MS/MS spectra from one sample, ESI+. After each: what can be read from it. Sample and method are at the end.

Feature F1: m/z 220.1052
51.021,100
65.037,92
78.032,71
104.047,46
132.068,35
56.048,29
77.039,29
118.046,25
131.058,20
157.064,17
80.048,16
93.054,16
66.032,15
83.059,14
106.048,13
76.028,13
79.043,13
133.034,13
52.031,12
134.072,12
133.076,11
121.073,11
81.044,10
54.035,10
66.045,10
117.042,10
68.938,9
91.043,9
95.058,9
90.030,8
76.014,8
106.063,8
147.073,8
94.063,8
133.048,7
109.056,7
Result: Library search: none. Formula: undetermined. Low-mass fragments fit 77.039 C6H5+, 56.048 C3H6N+, 54.035 C3H4N+. It comes off at 38 s.

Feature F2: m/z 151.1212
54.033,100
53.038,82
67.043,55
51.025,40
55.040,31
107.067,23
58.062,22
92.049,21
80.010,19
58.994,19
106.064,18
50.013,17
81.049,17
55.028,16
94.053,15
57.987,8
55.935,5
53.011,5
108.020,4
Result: C9H15N2+; most likely C9H14N2 as [M+H]+. No structure assigned. A better scan would help confirm this. Estimated probability 0.75. It comes off at 44 s.
Peaks: 53.038: C4H5+; 54.033: C3H4N+; 55.028: C2H3N2+; 92.049: C6H6N+; 106.064: C7H8N+

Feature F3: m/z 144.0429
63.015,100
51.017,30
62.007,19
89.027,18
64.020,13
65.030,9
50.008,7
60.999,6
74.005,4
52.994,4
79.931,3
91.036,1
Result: Best ion formula, uncertain: C9H6NO+. A better scan would help confirm this. Much of the strong signal is not assigned to this ion. It comes off at 74 s.

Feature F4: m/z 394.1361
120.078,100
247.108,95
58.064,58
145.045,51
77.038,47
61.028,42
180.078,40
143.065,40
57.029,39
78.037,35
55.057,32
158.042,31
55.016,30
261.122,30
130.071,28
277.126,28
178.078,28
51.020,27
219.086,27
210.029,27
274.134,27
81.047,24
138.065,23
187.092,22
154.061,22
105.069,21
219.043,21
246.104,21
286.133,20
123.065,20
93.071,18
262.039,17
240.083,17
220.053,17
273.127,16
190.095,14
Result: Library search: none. Formula: undetermined. Low-mass fragments fit 93.071 C7H9+, 61.028 C2H5O2+, 58.064 C3H8N+, 55.016 C3H3O+. It comes off at 76 s.

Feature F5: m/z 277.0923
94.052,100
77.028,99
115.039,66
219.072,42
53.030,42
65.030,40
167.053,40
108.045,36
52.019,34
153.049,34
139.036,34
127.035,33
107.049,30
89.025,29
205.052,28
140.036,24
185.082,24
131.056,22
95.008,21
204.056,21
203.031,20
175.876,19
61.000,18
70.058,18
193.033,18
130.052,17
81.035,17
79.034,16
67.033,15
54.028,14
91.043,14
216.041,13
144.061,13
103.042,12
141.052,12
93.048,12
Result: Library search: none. Formula: undetermined. Mass differences fit C6H10O5 to 115.039. Low-mass fragments fit 52.019 C3H2N+. It comes off at 83 s.

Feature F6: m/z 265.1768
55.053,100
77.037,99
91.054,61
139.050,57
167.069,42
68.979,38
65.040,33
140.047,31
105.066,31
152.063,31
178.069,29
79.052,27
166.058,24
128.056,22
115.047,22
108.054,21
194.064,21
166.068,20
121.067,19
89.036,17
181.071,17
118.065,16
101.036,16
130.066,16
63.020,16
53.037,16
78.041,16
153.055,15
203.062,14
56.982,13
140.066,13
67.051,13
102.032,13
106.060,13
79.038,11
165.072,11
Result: Best ion formula, uncertain: C16H25O3+. A better scan would help confirm this. Much of the strong signal is not assigned to this ion. It comes off at 94 s.

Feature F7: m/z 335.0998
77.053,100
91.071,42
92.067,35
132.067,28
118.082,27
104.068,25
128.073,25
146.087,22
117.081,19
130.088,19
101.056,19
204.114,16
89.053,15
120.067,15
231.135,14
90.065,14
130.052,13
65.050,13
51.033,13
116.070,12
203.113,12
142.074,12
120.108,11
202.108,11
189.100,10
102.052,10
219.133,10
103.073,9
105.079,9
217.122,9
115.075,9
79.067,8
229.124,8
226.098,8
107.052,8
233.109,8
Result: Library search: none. Formula: undetermined. Low-mass fragments fit 116.070 C5H10NO2+. It comes off at 97 s.

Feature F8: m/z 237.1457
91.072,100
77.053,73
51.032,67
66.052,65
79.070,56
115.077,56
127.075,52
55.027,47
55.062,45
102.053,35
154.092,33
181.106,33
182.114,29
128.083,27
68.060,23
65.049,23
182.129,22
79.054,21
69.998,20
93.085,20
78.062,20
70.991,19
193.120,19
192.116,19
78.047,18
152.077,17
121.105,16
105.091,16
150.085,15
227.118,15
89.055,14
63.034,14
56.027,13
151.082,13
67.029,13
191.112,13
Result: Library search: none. Formula: undetermined. Low-mass fragments fit 115.077 C6H11O2+, 105.091 C5H13O2+. It comes off at 98 s.

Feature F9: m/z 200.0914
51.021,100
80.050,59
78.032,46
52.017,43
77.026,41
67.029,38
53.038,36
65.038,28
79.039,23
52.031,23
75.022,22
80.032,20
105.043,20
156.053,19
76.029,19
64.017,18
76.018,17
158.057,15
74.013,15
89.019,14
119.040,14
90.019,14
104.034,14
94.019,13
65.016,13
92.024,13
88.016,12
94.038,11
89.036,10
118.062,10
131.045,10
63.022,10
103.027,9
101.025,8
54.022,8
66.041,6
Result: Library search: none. Formula candidates: C9H14NO4+ (75% of fragment height). Under C9H14NO4+: assigned ions: 104.034 C3H6NO3+, 90.019 C2H4NO3+, 80.050 C5H6N+, 79.039 C2H7O3+, 78.032 C5H4N+, 65.038 C5H5+, 64.017 C4H2N+, 63.022 C5H3+, 53.038 C4H5+, 52.017 C3H2N+, 51.021 C4H3+. It comes off at 99 s.

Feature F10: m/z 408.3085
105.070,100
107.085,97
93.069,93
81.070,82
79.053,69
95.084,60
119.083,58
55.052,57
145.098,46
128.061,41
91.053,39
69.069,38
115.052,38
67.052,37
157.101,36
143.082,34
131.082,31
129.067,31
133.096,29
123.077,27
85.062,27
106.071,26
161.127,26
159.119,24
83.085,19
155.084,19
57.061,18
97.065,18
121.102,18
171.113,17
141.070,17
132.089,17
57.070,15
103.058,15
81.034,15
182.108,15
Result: The ion is C24H42NO4+. A better scan would help confirm this. Estimated probability 0.91. It comes off at 133 s.
Peaks: 57.070: C4H9+; 67.052: C5H7+; 69.069: C5H9+; 79.053: C6H7+; 81.034: C5H5O+; 81.070: C6H9+; 83.085: C6H11+; 91.053: C7H7+; 93.069: C7H9+; 95.084: C7H11+; 97.065: C6H9O+; 105.070: C8H9+; 107.085: C8H11+; 121.102: C9H13+; 141.070: C11H9+; 155.084: C12H11+; 157.101: C12H13+

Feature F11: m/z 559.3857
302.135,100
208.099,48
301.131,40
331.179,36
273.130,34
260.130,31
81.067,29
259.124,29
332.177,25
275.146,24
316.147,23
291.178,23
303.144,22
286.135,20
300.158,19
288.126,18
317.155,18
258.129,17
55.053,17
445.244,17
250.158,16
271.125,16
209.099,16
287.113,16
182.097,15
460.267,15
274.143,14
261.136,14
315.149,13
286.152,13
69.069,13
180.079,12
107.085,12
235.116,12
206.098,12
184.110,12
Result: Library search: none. Formula: undetermined. Low-mass fragments fit 107.085 C8H11+, 69.069 C5H9+, 55.053 C4H7+. It comes off at 145 s.

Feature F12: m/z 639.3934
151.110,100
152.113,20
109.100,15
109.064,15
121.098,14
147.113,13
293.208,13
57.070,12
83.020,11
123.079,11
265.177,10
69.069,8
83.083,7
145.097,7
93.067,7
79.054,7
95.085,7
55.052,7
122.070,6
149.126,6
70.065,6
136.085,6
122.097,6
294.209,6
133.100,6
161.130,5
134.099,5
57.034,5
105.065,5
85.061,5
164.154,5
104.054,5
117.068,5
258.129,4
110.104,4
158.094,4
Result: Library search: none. Formula: undetermined. Low-mass fragments fit 122.097 C8H12N+, 79.054 C6H7+, 70.065 C4H8N+, 69.069 C5H9+, 57.070 C4H9+. It comes off at 152 s.

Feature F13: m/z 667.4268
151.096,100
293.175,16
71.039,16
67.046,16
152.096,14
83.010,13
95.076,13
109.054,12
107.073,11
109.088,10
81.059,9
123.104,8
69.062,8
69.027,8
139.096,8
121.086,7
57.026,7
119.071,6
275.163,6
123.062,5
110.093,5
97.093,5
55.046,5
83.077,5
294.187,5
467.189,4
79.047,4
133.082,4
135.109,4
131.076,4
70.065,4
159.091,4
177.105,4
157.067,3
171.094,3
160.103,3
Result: Best ion formula, uncertain: C34H59N4O9+. This ion alone may not settle the call. Estimated probability 0.53. It comes off at 158 s.
Peaks: 119.071: C5H11O3+; 121.086: C5H13O3+; 139.096: C6H11N4+; 275.163: C17H23O3+; 294.187: C20H24NO+

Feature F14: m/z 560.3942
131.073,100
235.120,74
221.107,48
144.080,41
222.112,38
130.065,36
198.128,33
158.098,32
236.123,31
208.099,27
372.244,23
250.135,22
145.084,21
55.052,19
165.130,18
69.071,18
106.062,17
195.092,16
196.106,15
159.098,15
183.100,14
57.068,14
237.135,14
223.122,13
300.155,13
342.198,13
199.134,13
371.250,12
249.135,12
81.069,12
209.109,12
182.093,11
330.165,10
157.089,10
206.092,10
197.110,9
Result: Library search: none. Formula: undetermined. Low-mass fragments fit 69.071 C5H9+, 57.068 C4H9+. It comes off at 172 s.

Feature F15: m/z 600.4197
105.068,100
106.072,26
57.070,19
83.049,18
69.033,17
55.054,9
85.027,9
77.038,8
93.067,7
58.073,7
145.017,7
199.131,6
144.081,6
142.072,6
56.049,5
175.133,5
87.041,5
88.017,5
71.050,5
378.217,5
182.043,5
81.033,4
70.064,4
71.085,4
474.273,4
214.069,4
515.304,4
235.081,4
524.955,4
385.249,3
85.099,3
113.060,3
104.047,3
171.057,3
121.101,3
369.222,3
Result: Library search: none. Formula: undetermined. Low-mass fragments fit 144.081 C10H10N+, 57.070 C4H9+, 55.054 C4H7+. It comes off at 181 s.

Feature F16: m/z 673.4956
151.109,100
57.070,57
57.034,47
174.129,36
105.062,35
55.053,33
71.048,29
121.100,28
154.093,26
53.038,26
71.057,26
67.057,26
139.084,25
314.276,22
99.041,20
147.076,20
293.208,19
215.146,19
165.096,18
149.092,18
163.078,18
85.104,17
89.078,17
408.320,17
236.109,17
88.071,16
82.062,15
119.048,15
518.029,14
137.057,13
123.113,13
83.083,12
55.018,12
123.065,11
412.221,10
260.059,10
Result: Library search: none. Formula: undetermined. Low-mass fragments fit 57.070 C4H9+, 57.034 C3H5O+, 55.053 C4H7+, 55.018 C3H3O+. It comes off at 200 s.

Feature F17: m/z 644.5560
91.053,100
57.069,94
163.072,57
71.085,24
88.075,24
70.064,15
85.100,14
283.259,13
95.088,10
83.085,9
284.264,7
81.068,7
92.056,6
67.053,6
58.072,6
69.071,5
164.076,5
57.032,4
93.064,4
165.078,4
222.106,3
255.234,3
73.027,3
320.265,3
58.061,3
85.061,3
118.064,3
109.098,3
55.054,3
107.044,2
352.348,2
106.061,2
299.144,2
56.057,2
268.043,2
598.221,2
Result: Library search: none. Formula: undetermined. Low-mass fragments fit 88.075 C4H10NO+, 85.100 C6H13+, 83.085 C6H11+, 71.085 C5H11+, 70.064 C4H8N+, 57.069 C4H9+. It comes off at 204 s.

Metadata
Organism or sample type: Antarctic bacteria
MS platform: Agilent QTOF
Preparation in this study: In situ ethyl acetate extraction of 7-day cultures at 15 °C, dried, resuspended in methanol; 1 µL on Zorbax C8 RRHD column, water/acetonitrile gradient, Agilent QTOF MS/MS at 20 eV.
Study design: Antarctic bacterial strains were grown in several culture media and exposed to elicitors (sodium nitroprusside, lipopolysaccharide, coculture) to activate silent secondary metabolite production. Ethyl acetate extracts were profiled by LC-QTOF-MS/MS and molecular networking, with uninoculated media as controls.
Medium: M1
Study: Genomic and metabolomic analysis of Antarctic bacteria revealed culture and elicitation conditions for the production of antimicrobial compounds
Keywords: Metabolome, Antarctic, Bacteria
